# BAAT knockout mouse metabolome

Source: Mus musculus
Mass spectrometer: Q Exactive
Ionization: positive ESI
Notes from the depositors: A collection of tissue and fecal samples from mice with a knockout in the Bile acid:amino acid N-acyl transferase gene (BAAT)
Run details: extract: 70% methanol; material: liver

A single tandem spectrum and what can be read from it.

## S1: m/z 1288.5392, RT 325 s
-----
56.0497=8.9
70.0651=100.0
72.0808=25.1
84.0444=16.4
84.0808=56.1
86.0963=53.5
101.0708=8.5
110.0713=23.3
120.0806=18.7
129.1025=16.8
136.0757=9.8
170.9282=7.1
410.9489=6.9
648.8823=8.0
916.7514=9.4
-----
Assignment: Small ions: 110.0713 C5H8N3+, 101.0708 C4H9N2O+, 86.0963 C5H12N+, 84.0808 C5H10N+, 84.0444 C4H6NO+, 72.0808 C4H10N+, 70.0651 C4H8N+, 56.0497 C3H6N+.
